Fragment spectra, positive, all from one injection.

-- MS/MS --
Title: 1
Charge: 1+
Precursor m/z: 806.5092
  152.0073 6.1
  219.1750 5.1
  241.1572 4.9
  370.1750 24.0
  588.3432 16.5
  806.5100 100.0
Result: [M+Na]+ of C48H69N3O6; a weak lead is CC(C)Cc1cc(Cn2c(=O)n(Cc3cc(CC(C)C)c(O)c(C(C)(C)C)c3)c(=O)n(Cc3cc(CC(C)C)c(O)c(C(C)(C)C)c3)c2=O)cc(C(C)(C)C)c1O or something close to it. Class: Benzene and substituted derivatives. (p = 0.51). It comes off at 14.4 min.
Structure candidates for C48H69N3O6 [M+Na]+, most likely first: Irganox 3114, CC(C)(C)c1cc(Cn2c(=O)n(Cc3cc(C(C)(C)C)c(O)c(C(C)(C)C)c3)c(=O)n(Cc3cc(C(C)(C)C)c(O)c(C(C)(C)C)c3)c2=O)cc(C(C)(C)C)c1O (30%) | CC(C)Cc1cc(Cn2c(=O)n(Cc3cc(CC(C)C)c(O)c(C(C)(C)C)c3)c(=O)n(Cc3cc(CC(C)C)c(O)c(C(C)(C)C)c3)c2=O)cc(C(C)(C)C)c1O (3%) | none of these (67%)
Annotated peaks: 152.0073: C3H3N3NaO3+ | 219.1750: C15H23O+ | 241.1572: C15H22NaO+ | 370.1750: C18H25N3NaO4+ | 806.5100: C48H69N3NaO6+ precursor

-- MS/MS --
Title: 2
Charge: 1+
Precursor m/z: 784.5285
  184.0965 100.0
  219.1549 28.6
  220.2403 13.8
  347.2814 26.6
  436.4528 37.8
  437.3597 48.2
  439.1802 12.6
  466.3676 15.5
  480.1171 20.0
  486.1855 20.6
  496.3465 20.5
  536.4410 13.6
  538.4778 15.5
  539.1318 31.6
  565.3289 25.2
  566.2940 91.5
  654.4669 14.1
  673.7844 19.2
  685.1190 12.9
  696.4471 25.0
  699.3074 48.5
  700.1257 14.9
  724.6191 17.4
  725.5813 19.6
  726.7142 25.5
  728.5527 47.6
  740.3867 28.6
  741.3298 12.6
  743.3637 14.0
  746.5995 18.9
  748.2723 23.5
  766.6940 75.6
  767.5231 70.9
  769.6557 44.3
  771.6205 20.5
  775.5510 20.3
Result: Ion formula probably C48H70N3O6+. This ion alone may not settle the call. It comes off at 14.3 min.

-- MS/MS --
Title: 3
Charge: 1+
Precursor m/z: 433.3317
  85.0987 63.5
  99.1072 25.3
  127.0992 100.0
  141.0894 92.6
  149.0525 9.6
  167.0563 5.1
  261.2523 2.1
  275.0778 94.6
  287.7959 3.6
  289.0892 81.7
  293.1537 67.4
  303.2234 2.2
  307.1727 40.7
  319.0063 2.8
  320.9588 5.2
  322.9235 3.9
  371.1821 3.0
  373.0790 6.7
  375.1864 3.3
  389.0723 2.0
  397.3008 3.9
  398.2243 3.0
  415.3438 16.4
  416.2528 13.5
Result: Ion formula probably C27H45O4+. A better scan would help confirm this. Some main peaks are unassigned, so the spectrum may be mixed. It comes off at 13.9 min.

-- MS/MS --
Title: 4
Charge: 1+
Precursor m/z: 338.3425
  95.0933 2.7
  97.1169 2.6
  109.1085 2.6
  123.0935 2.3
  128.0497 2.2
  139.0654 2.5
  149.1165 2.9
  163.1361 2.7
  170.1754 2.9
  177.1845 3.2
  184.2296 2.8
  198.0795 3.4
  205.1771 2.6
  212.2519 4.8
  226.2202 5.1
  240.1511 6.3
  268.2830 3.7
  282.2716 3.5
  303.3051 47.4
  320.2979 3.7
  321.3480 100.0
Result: The ion is C22H44NO+. A better scan would help confirm this. Some main peaks are unassigned, so the spectrum may be mixed. It comes off at 14.5 min.

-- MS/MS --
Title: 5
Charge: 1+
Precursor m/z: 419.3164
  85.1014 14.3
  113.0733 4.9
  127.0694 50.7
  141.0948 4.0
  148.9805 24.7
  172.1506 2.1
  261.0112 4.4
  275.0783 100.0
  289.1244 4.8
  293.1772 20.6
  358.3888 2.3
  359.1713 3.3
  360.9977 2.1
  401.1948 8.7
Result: Ion formula probably C26H43O4+. A better scan would help confirm this. Some main peaks are unassigned, so the spectrum may be mixed. It comes off at 14.0 min.

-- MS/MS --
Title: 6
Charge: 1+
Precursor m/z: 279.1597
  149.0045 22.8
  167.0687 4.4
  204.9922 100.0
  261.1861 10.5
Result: The ion is C16H23O4+. A better scan would help confirm this. Some main peaks are unassigned, so the spectrum may be mixed. It comes off at 13.8 min.

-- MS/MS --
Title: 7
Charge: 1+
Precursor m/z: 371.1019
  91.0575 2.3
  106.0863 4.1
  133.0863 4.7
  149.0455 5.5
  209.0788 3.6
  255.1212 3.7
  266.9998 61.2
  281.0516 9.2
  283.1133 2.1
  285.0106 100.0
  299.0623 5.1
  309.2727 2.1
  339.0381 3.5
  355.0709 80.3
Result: Reads as siloxane background ion. A better scan would help confirm this. (p = 0.93). It comes off at 13.7 min.

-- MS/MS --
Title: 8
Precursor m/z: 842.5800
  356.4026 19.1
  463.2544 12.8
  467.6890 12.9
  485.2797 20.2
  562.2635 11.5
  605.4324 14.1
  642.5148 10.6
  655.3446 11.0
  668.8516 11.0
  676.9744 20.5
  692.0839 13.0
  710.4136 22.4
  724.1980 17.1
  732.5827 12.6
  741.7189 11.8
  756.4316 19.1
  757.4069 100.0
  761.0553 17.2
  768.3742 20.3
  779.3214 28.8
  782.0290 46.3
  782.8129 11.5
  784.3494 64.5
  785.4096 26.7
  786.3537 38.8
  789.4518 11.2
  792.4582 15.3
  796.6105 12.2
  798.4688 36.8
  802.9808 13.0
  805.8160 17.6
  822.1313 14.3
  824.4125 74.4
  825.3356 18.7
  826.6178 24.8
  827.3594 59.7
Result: Ion formula probably C50H76N5O6+. This ion alone may not settle the call. It comes off at 14.1 min.

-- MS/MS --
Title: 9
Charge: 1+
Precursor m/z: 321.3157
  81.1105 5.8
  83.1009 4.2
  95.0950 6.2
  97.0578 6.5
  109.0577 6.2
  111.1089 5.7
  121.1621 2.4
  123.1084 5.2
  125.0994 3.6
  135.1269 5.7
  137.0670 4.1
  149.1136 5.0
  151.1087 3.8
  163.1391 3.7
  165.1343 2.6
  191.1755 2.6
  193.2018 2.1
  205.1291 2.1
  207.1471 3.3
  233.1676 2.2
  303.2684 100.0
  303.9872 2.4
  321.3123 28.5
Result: The ion is C22H41O+. A better scan would help confirm this. Some main peaks are unassigned, so the spectrum may be mixed. It comes off at 13.9 min.

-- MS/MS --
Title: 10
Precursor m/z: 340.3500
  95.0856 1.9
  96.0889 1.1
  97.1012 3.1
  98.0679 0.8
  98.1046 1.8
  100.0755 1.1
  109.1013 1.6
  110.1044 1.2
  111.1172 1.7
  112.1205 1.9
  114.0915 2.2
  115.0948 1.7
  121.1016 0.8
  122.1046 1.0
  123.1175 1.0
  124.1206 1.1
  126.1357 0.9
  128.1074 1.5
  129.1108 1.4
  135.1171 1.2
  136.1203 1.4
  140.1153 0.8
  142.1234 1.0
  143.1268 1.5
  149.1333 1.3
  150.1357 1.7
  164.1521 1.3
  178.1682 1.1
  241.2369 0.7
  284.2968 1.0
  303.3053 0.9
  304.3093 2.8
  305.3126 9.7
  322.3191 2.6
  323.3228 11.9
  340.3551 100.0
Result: Neutral losses: NH3 to 323.3228, H2O + NH3 to 305.3126. Small ions: 135.1171 C10H15+, 128.1074 C7H14NO+, 123.1175 C9H15+, 121.1016 C9H13+, 114.0915 C6H12NO+, 111.1172 C8H15+, 109.1013 C8H13+, 97.1012 C7H13+, 95.0856 C7H11+. No formula scored well. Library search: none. It comes off at 13.7 min.

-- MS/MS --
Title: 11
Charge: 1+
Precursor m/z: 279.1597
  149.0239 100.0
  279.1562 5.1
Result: C16H23O4+; most likely C16H22O4 as [M+H]+. No structure assigned. Class: Benzene and substituted derivatives. (p = 0.86). It comes off at 14.3 min.
Structure candidates for C16H22O4 [M+H]+, most likely first: Dibutyl phthalate, CCCCOC(=O)c1ccccc1C(=O)OCCCC (30%) | Diisobutyl phthalate, CC(C)COC(=O)c1ccccc1C(=O)OCC(C)C (8%) | Octyl hydrogen phthalate, CCCCCCCCOC(=O)c1ccccc1C(=O)O (7%) | none of these (55%)
Annotated peaks: 149.0239: C8H5O3+

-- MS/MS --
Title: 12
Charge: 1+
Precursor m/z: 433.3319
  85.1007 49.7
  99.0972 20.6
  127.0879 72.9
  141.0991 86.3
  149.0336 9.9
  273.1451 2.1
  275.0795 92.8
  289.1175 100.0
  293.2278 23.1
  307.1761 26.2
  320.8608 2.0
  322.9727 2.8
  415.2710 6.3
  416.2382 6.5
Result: Ion formula probably C27H45O4+. A better scan would help confirm this. Some main peaks are unassigned, so the spectrum may be mixed. It comes off at 14.3 min.

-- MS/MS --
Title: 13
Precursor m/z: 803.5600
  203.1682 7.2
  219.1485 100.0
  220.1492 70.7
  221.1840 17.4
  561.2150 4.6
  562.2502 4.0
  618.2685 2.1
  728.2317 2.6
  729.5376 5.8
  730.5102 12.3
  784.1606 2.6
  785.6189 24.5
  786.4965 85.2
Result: Ion formula probably C48H73N4O6+. What was isolated is the M+2 isotope of that ion. It comes off at 14.4 min.

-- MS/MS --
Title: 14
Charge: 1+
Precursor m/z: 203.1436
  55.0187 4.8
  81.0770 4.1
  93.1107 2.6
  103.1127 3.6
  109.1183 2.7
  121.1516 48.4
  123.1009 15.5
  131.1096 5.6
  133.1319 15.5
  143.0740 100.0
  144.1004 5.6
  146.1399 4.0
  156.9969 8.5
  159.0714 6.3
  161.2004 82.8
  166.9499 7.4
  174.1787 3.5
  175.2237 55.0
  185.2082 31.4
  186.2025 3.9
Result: Ion formula probably C14H19O+. A better scan would help confirm this. Some main peaks are unassigned, so the spectrum may be mixed. It comes off at 14.3 min.

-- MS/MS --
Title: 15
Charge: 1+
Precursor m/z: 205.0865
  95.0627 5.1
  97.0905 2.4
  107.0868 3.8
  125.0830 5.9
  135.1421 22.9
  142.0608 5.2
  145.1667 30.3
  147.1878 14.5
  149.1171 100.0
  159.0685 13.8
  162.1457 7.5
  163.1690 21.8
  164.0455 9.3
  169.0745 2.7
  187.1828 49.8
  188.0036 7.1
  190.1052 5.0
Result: Ion formula probably C12H13O3+. A better scan would help confirm this. It comes off at 14.2 min.

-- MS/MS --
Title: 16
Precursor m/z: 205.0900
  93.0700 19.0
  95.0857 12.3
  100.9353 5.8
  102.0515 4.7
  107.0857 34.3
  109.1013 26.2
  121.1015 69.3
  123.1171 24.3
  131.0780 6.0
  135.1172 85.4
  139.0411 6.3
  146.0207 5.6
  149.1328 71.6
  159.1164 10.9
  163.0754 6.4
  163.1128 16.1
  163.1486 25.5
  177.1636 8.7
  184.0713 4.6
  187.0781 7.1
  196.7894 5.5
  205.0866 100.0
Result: Small ions: 123.1171 C9H15+, 109.1013 C8H13+, 95.0857 C7H11+. No formula scored well. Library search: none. It comes off at 13.8 min.

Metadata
Acquired on: LTQ Velos ETD
Sample: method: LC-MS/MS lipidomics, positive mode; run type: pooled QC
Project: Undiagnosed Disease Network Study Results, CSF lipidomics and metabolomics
